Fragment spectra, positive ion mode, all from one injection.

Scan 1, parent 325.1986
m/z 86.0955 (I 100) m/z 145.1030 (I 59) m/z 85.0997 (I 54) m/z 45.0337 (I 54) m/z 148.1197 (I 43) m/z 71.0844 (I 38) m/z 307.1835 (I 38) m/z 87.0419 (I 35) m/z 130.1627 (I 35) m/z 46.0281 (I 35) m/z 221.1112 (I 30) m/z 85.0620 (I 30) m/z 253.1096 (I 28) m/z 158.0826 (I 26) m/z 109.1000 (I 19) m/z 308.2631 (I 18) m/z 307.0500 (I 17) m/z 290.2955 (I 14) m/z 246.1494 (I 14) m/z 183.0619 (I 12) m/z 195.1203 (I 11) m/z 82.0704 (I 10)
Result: Small ions: 86.0955 C5H12N+, 71.0844 C5H11+, 45.0337 C2H5O+. Eluted at 6385 s.

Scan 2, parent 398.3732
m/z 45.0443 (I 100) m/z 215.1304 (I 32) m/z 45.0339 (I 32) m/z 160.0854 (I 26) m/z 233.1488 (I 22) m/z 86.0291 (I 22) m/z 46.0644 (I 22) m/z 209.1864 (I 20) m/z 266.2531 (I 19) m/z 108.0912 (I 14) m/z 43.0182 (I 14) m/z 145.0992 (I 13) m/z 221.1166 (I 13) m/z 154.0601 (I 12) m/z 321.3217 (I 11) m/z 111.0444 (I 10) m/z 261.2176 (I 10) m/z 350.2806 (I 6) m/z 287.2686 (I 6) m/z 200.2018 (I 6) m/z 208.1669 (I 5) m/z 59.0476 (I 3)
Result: Candidate ion formulas, none certain: C23H48N3O2+, score 0.11. Small ions: 46.0644 C2H8N+, 45.0339 C2H5O+, 43.0182 C2H3O+. Eluted at 6390 s.

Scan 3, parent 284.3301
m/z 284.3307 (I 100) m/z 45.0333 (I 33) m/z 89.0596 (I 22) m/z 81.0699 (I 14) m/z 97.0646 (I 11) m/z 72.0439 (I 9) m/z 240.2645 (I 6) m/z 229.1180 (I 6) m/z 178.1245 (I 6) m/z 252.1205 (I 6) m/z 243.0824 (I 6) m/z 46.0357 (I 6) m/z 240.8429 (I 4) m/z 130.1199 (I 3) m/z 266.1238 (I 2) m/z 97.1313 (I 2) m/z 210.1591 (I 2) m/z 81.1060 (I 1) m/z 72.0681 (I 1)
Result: Small ions: 81.0699 C6H9+, 72.0439 C3H6NO+, 45.0333 C2H5O+. Eluted at 6409 s.

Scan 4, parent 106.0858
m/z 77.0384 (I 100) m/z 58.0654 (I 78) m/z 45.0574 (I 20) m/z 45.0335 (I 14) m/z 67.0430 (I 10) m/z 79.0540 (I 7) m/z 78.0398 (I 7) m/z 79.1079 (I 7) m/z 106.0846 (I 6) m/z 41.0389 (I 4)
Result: Best ion formula, uncertain: C4H12NO2+. Estimated probability 0.64. Eluted at 6410 s.
Annotated peaks: m/z 45.0335 C2H5O+ loss of C2H7NO | m/z 58.0654 C3H8N+ loss of CH4O2

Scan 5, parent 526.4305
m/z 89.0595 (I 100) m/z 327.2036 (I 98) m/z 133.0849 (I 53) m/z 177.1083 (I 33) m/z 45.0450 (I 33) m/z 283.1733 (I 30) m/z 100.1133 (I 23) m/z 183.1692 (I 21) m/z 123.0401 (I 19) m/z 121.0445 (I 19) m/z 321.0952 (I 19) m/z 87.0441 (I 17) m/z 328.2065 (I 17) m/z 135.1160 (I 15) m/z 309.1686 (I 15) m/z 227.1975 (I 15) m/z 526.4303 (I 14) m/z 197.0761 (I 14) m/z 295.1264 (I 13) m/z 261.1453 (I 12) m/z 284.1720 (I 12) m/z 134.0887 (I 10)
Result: Best ion formula, uncertain: C27H60NO8+. The call may need more than this one scan. Eluted at 6412 s.

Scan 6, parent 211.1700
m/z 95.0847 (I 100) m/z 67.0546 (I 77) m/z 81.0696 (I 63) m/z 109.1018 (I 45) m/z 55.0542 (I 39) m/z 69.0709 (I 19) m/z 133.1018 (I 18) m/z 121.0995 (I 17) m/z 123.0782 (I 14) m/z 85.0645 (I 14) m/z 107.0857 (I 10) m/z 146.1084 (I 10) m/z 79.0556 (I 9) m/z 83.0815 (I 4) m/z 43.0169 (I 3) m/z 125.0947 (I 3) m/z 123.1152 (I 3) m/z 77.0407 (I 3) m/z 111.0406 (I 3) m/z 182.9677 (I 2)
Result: A weak lead: FA 13:1;O, C13H24O3, [M+H-H2O]+. Estimated probability 0.69. Eluted at 6424 s.
Annotated peaks: m/z 55.0542 C4H7+ | m/z 67.0546 C5H7+ | m/z 69.0709 C5H9+ | m/z 81.0696 C6H9+ | m/z 85.0645 C5H9O+ | m/z 95.0847 C7H11+ | m/z 107.0857 C8H11+ | m/z 109.1018 C8H13+ | m/z 133.1018 C10H13+ loss of C3H10O2 | m/z 146.1084 C11H14+•

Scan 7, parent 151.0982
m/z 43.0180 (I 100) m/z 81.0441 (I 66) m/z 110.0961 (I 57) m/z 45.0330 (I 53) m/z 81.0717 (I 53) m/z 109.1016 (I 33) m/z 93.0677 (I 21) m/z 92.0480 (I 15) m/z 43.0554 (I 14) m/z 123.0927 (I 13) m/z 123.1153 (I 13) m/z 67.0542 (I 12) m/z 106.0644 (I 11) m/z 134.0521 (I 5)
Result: Best ion formula, uncertain: C7H11N4+. Much of the strong signal is not assigned to this ion. Eluted at 6455 s.

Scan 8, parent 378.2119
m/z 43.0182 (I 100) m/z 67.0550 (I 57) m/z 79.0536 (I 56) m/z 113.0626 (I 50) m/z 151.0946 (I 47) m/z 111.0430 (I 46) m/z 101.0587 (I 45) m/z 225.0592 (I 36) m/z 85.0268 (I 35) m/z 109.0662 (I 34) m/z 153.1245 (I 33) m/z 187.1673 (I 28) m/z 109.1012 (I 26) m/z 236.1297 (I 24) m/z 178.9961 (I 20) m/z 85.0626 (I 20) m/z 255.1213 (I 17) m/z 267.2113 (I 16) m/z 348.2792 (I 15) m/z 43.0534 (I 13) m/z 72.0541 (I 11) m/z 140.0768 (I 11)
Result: Small ions: 109.1012 C8H13+, 79.0536 C6H7+, 67.0550 C5H7+, 43.0534 C3H7+, 43.0182 C2H3O+. Eluted at 6463 s.

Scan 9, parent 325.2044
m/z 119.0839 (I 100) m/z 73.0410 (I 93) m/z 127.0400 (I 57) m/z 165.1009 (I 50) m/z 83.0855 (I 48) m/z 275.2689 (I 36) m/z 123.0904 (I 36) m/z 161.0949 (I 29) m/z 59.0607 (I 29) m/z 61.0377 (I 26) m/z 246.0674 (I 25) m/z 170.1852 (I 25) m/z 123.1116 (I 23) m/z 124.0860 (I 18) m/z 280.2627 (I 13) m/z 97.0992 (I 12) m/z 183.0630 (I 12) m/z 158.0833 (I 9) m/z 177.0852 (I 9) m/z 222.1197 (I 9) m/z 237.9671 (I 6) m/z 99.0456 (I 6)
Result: Small ions: 83.0855 C6H11+, 59.0607 C2H7N2+. Eluted at 6470 s.

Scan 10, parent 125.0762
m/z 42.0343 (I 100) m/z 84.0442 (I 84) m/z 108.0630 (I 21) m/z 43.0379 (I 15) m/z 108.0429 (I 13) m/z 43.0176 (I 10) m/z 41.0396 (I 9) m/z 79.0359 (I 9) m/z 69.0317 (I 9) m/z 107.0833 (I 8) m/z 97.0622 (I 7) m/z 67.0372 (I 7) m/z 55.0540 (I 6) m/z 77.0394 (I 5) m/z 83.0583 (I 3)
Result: No confident match or formula. Eluted at 6476 s.

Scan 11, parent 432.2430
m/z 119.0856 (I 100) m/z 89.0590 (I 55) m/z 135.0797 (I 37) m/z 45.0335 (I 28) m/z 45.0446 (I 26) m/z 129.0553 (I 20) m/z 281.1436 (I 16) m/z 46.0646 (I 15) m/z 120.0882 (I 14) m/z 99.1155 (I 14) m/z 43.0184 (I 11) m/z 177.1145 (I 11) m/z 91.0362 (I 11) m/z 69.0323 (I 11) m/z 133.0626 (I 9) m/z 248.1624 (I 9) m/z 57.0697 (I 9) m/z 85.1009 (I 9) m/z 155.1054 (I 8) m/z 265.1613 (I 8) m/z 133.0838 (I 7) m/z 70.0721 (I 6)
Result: Small ions: 119.0856 C9H11+, 99.1155 C7H15+, 89.0590 C4H9O2+, 85.1009 C6H13+, 57.0697 C4H9+, 46.0646 C2H8N+, 45.0335 C2H5O+, 43.0184 C2H3O+. Eluted at 6525 s.

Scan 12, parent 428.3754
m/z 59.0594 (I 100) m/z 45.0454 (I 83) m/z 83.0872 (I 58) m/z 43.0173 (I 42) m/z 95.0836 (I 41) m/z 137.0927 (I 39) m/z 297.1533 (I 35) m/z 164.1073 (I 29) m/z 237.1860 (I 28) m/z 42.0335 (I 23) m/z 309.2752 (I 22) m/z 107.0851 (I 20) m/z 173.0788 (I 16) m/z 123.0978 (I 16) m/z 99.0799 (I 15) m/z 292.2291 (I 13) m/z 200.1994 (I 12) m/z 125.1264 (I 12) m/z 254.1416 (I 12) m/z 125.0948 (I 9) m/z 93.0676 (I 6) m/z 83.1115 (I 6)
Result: Small ions: 107.0851 C8H11+, 59.0594 C2H7N2+, 43.0173 C2H3O+, 42.0335 C2H4N+. Eluted at 6534 s.

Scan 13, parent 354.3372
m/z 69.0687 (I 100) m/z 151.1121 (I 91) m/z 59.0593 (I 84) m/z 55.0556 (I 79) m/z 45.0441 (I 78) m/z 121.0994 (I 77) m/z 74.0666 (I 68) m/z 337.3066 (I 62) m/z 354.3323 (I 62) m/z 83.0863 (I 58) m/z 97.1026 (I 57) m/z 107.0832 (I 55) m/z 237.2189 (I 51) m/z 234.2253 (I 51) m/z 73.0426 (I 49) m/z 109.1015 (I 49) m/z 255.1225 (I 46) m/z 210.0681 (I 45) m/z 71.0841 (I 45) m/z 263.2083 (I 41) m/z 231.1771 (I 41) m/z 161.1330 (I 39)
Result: Small ions: 151.1121 C10H15O+, 109.1015 C8H13+, 83.0863 C6H11+, 69.0687 C5H9+, 59.0593 C2H7N2+. Eluted at 6540 s.

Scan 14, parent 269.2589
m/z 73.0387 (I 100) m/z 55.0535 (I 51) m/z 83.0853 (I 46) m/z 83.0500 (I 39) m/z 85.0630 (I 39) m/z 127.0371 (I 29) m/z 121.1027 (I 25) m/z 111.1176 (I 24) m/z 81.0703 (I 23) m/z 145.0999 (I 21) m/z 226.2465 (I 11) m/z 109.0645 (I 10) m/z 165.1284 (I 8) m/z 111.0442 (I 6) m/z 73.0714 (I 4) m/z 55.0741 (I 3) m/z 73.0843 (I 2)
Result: Ion C16H33N2O+, likely [M+H]+ of C16H32N2O; structure open. Estimated probability 0.81. Eluted at 6614 s.
Annotated peaks: m/z 55.0535 C4H7+ | m/z 73.0387 C2H5N2O+ | m/z 81.0703 C6H9+ | m/z 83.0500 C5H7O+ | m/z 83.0853 C6H11+ | m/z 109.0645 C7H9O+ | m/z 111.1176 C8H15+ | m/z 145.0999 C11H13+

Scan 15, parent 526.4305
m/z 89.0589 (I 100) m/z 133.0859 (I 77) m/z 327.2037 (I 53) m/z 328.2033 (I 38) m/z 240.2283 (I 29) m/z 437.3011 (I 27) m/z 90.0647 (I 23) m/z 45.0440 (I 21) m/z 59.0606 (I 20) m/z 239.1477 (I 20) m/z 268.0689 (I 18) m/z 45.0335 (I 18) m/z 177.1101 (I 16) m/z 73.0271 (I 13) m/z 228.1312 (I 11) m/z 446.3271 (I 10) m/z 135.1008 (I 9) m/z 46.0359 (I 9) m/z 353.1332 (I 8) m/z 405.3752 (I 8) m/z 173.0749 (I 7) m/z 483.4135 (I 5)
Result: Composition C27H60NO8+; not identified further. A better scan would help confirm this. Eluted at 6715 s.

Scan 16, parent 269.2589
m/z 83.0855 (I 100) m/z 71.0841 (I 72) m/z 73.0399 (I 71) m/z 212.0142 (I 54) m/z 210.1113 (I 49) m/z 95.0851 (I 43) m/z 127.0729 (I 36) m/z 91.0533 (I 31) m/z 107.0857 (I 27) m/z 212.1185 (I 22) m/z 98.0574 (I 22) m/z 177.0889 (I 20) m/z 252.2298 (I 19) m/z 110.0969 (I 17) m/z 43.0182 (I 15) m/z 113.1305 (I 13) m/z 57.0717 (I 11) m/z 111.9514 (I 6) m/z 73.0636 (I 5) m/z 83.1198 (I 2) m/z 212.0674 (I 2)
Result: Ion C16H33N2O+, likely [M+H]+ of C16H32N2O; structure open. Eluted at 6761 s.

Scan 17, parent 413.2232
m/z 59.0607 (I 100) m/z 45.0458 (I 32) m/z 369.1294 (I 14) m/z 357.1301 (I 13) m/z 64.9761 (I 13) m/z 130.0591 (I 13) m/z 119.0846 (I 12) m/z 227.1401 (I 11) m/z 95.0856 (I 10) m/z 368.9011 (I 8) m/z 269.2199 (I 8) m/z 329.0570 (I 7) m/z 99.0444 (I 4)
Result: Small ions: 95.0856 C7H11+, 59.0607 C2H7N2+. Eluted at 6790 s.

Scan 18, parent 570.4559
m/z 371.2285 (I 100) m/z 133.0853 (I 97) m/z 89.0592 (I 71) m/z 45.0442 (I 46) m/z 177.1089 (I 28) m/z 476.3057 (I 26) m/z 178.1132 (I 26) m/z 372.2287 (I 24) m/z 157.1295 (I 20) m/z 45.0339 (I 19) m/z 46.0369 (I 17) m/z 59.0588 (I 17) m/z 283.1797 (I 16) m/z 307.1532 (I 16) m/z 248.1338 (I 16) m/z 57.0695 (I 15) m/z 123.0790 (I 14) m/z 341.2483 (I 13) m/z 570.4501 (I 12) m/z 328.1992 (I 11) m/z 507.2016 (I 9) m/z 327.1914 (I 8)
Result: Small ions: 89.0592 C4H9O2+, 57.0695 C4H9+, 45.0339 C2H5O+. Eluted at 6810 s.

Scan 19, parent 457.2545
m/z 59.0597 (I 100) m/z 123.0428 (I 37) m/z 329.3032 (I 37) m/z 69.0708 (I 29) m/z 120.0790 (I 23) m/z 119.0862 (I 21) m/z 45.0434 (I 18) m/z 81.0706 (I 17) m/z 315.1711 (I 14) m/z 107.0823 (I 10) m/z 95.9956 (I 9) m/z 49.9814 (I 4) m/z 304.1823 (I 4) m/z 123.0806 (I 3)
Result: Small ions: 119.0862 C9H11+, 81.0706 C6H9+, 69.0708 C5H9+, 59.0597 C2H7N2+. Eluted at 6847 s.

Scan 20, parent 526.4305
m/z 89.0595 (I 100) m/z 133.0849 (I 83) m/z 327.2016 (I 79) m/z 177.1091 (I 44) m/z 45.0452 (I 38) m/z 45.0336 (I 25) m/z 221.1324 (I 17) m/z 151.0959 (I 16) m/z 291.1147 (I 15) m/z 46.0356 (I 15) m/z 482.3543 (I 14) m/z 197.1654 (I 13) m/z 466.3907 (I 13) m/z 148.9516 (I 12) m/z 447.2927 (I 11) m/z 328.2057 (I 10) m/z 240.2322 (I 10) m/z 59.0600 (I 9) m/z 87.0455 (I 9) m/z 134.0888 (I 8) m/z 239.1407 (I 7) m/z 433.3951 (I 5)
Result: Best ion formula, uncertain: C27H60NO8+. Likely class: Organooxygen compounds. Estimated probability 0.59. Eluted at 6854 s.
Annotated peaks: m/z 45.0336 C2H5O+ | m/z 151.0959 C6H15O4+ | m/z 240.2322 C15H30NO+ | m/z 327.2016 C14H31O8+

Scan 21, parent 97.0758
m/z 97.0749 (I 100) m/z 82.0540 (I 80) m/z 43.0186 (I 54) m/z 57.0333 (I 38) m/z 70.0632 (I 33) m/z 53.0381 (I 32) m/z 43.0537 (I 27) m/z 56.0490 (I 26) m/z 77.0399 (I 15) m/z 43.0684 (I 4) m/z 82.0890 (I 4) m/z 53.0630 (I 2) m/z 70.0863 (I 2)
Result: Composition C5H9N2+; not identified further. Eluted at 6855 s.

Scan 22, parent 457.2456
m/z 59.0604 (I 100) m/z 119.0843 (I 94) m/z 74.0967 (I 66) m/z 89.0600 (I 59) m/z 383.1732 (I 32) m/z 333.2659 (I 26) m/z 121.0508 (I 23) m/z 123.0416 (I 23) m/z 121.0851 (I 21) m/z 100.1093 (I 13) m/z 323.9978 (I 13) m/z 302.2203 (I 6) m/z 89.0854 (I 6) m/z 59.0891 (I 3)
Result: Candidate ion formulas, none certain: C24H33N4O5+, score 0.15. Small ions: 121.0851 C5H13O3+, 89.0600 C4H9O2+, 74.0967 C4H12N+, 59.0604 C2H7N2+. Eluted at 6897 s.

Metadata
Sample origin: Homo sapiens
Acquired on: 6545 Q-TOF LC/MS
Dose: 10 uL injection
Data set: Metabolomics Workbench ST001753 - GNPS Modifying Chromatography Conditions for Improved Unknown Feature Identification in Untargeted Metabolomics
Tags: GNPS
